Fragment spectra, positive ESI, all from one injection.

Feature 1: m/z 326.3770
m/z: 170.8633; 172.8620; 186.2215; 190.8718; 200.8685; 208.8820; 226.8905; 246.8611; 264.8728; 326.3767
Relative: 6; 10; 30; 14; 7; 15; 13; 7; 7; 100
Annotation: [M]+ of C22H48N; a weak lead is Didecyl-dimethylammonium, CCCCCCCCCC[N+](C)(C)CCCCCCCCCC or something close to it. tR 10.2 min.

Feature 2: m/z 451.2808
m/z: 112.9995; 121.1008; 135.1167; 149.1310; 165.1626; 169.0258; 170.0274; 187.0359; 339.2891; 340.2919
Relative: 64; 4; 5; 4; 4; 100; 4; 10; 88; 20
annotation: CH6O4P+; C9H13+; C10H15+; -; -; C4H10O5P+; -; C4H12O6P+; C21H39O3+; -
Annotation: [M+H]+ of C22H43O7P; a weak lead is CCCCCCCCC=CCCCCCCCC(=O)OCC(O)COP(=O)(O)OC or something close to it. Confidence 0.52. tR 9.8 min.
Structure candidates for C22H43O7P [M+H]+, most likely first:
  CCCCCCCCC=CCCCCCCCC(=O)OCC(O)COP(=O)(O)OC, p=52%
  CCCCCCCCC=CCCCCCCCC(=O)OC(CO)COP(=O)(O)OC, p=8%
  something else, p=40%

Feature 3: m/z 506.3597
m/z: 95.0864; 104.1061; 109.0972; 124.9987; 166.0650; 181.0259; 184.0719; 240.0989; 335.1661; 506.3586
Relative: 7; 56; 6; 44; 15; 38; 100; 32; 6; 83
annotation: -; C5H14NO+; -; C2H6O4P+; C12H8N+; C5H10O5P+; C5H15NO4P+; C8H19NO5P+; -; C26H53NO6P+ precursor
Annotation: Likely the lipid LPC O-18:2 (C26H52NO6P, [M+H]+). Confidence 0.89. tR 9.2 min.

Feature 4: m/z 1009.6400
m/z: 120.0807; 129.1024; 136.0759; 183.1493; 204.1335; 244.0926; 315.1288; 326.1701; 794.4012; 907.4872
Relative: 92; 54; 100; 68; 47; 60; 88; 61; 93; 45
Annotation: Low-mass fragments fit 136.0759 C8H10NO+, 120.0807 C8H10N+. Formula: undetermined. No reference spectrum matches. tR 7.4 min.

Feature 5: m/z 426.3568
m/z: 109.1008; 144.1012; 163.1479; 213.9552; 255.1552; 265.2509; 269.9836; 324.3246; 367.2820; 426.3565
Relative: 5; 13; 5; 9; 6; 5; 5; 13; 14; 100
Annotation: Ion formula C25H48NO4+; adduct and structure open. tR 9.4 min.

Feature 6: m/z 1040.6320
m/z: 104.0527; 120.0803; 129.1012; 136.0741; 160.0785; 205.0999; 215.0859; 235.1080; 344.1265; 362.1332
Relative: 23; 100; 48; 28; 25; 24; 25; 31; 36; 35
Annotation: Low-mass fragments fit 120.0803 C8H10N+. Formula: undetermined. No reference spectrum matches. tR 7.7 min.

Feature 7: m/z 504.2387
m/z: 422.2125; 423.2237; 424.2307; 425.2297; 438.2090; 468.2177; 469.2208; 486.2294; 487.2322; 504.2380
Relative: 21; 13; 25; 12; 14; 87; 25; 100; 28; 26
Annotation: Precursor loses H2O to 486.2294, 2 H2O to 468.2177. Formula: undetermined. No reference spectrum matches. tR 7.2 min.

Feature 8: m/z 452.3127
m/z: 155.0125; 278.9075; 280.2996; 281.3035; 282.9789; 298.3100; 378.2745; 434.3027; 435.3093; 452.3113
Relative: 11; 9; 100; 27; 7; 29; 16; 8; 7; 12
annotation: -; -; C19H38N+; -; -; C19H40NO+; C19H41NO4P+ (C3H6O2 lost); C22H45NO5P+ (H2O lost); -; C22H47NO6P+ precursor
Annotation: Ion formula probably C22H47NO6P+. Confidence 0.80. tR 9.2 min.

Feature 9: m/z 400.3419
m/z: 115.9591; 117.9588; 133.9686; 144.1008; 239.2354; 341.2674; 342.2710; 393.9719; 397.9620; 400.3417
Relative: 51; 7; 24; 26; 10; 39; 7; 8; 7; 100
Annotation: Ion formula C23H46NO4+; adduct and structure open. tR 9.2 min.

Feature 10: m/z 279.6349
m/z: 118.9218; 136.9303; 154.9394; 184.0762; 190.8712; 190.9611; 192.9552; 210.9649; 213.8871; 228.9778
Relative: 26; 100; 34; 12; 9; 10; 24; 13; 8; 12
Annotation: Likely inorganic or metal-containing ion. Confidence 0.65. tR 8.9 min.

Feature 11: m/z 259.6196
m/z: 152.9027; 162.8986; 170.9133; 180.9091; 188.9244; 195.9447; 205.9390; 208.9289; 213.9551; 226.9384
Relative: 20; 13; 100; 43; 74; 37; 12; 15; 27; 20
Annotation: Likely inorganic or metal-containing ion. Confidence 0.80. tR 9.1 min.

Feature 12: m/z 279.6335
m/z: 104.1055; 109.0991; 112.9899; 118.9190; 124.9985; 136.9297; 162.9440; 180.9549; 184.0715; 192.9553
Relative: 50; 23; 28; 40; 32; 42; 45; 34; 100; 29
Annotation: Likely inorganic or metal-containing ion. This scan alone may not settle the call. Confidence 0.78. tR 8.9 min.

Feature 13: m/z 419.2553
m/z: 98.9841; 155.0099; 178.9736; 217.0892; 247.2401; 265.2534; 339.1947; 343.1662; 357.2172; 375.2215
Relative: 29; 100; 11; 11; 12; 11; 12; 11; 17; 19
annotation: H4O4P+; C3H8O5P+; C4H4O6P+; -; C18H31+; -; -; -; C19H34O4P+ (C2H6O2 lost); -
Annotation: Ion formula probably C21H40O6P+. Confidence 0.66. tR 10.1 min.
Structure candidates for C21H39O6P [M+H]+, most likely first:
  CPA(18:1(9Z)/0:0), CCCCCCCCC=CCCCCCCCC(=O)OCC1COP(=O)(O)O1, p=40%
  CPA(18:1(11Z)/0:0), CCCCCCC=CCCCCCCCCCC(=O)OCC1COP(=O)(O)O1, p=8%
  something else, p=52%

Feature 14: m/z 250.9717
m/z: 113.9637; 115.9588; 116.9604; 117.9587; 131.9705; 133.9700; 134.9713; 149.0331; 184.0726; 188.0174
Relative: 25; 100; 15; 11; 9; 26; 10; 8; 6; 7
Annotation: Likely inorganic or metal-containing ion. Confidence 0.65. tR 7.2 min.

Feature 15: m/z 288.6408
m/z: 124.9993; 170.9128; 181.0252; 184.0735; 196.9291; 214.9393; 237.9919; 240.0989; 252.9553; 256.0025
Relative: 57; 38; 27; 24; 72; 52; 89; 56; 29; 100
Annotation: Formula: undetermined. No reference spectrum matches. tR 8.8 min.

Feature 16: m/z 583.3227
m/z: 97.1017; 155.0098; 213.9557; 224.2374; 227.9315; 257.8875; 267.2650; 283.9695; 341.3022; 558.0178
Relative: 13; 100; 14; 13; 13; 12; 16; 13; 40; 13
annotation: C7H13+; C3H8O5P+; -; -; -; -; -; -; C21H41O3+; -
Annotation: Tentatively the lipid LPI 18:0 (C27H53O12P, [M+H-H2O]+). Confidence 0.56. tR 9.3 min.

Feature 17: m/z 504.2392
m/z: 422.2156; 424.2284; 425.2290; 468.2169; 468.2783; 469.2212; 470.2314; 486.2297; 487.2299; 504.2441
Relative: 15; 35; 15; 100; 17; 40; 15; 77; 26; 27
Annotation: Precursor loses H2O to 486.2297, 2 H2O to 468.2169. Formula: undetermined. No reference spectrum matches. tR 7.2 min.

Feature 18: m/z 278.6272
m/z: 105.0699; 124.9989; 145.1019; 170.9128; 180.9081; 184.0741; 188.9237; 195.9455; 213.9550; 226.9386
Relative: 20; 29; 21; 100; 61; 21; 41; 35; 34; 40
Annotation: Formula: undetermined. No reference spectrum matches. tR 8.4 min.

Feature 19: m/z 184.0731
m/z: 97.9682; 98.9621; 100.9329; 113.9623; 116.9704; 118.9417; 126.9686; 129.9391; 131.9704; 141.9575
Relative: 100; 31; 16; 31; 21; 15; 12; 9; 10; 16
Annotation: Ion formula probably C5H15NO4P+. Much of the strong signal is not assigned to this ion. tR 8.6 min.

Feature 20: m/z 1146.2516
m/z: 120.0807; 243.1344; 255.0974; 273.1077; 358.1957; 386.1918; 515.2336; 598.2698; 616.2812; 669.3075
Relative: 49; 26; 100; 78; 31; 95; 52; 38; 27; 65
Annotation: Low-mass fragments fit 120.0807 C8H10N+. Formula: undetermined. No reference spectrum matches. tR 7.8 min.

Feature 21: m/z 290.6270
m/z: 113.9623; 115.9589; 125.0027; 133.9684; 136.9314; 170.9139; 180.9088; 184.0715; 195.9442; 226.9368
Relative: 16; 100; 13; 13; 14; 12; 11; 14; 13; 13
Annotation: Formula: undetermined. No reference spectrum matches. tR 8.4 min.

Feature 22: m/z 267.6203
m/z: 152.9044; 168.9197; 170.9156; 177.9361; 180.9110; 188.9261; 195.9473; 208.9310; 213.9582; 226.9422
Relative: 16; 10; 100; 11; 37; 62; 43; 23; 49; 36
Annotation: Likely inorganic or metal-containing ion. Confidence 0.80. tR 8.9 min.

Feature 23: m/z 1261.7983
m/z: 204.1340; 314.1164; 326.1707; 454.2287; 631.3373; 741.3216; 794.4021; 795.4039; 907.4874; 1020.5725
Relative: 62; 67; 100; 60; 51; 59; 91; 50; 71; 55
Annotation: Formula: undetermined. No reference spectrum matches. tR 7.4 min.

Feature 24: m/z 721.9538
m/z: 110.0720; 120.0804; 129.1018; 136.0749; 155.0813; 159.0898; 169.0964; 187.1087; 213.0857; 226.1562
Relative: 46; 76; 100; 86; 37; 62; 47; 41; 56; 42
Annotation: Low-mass fragments fit 120.0804 C8H10N+. Formula: undetermined. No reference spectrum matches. tR 6.2 min.

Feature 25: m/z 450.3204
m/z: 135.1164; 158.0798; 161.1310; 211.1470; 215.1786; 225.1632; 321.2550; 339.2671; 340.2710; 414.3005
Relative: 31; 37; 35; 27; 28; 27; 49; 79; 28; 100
annotation: C10H15+; C7H12NO3+; C12H17+; C16H19+; C16H23+; C17H21+; C24H33+; C24H35O+; -; C26H40NO3+ (2 H2O lost)
Annotation: [M+H]+ of C26H43NO5; best candidate, uncertain: Glycoursodeoxycholic acid, CC(CCC(=O)NCC(=O)O)C1CCC2C3C(O)CC4CC(O)CCC4(C)C3CCC12C. Confidence 0.66. tR 7.2 min.
Structure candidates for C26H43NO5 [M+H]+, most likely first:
  Glycoursodeoxycholic acid, CC(CCC(=O)NCC(=O)O)C1CCC2C3C(O)CC4CC(O)CCC4(C)C3CCC12C, p=66%
  glycodeoxycholic acid, CC(CCC(=O)NCC(=O)O)C1CCC2C3CCC4CC(O)CCC4(C)C3CC(O)C12C, p=3%
  something else, p=31%

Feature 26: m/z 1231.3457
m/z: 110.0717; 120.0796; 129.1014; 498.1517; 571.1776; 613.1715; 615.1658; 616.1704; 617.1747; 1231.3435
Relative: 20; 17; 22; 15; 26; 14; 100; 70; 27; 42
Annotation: Low-mass fragments fit 120.0796 C8H10N+. Formula: undetermined. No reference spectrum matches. tR 7.3 min.

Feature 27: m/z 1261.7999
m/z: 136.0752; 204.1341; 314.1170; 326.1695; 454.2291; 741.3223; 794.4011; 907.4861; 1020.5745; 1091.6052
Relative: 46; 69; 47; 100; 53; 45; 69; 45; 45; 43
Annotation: Formula: undetermined. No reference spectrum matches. tR 7.4 min.

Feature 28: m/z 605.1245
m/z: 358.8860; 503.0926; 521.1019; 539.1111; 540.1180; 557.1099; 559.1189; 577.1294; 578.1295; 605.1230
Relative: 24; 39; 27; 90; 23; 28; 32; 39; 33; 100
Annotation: Precursor loses CO to 577.1294, CH2O2 to 559.1189. Formula: undetermined. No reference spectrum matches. tR 9.8 min.

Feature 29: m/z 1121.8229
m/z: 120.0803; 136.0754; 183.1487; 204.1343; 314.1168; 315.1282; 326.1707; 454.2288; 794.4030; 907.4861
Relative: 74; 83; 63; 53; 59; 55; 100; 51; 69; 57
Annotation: Low-mass fragments fit 136.0754 C8H10NO+, 120.0803 C8H10N+. Formula: undetermined. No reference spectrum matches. tR 7.4 min.

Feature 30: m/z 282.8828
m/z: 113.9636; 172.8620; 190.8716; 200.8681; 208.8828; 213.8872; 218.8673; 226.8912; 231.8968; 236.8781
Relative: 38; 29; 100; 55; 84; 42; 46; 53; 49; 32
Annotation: Likely inorganic or metal-containing ion. Confidence 0.80. tR 9.9 min.

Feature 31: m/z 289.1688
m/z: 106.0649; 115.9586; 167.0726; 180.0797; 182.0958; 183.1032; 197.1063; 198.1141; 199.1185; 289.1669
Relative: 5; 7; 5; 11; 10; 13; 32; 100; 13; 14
annotation: C7H8N+; -; -; C13H10N+; C13H12N+; C13H13N+•; C13H13N2+ (C7H8 lost); C13H14N2+•; -; C20H21N2+ precursor
Annotation: [M+H]+ of C20H20N2; best candidate, uncertain: DTPD, Cc1ccccc1Nc1ccc(Nc2ccccc2C)cc1. Confidence 0.67. tR 9.9 min.
Structure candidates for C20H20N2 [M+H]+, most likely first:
  DTPD, Cc1ccccc1Nc1ccc(Nc2ccccc2C)cc1, p=67%
  1-N,4-N-bis(4-methylphenyl)benzene-1,4-diamine, Cc1ccc(Nc2ccc(Nc3ccc(C)cc3)cc2)cc1, p=8%
  1-N,4-N-bis(3-methylphenyl)benzene-1,4-diamine, Cc1cccc(Nc2ccc(Nc3cccc(C)c3)cc2)c1, p=3%
  something else, p=22%

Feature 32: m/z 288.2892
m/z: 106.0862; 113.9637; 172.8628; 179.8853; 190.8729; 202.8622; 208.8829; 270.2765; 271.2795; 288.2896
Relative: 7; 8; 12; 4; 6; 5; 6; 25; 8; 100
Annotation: Ion formula probably C17H38NO2+. tR 7.4 min.

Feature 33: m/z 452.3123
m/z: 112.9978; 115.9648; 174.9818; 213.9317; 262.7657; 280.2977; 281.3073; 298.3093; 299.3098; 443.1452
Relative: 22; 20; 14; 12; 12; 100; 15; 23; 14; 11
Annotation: Ion formula C22H47NO6P+; adduct and structure open. This scan alone may not settle the call. tR 9.2 min.

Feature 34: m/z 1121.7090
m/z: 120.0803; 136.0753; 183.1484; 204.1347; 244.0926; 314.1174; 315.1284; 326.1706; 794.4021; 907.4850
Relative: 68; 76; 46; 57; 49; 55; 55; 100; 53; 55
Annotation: Low-mass fragments fit 136.0753 C8H10NO+, 120.0803 C8H10N+. Formula: undetermined. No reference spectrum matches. tR 7.4 min.

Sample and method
Sample origin: Homo sapiens
Mass spectrometer: maXis
Preparation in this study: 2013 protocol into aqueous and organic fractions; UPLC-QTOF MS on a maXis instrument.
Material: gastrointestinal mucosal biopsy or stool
Method: aqueous extract, maXis
Study: Human dataset
MassIVE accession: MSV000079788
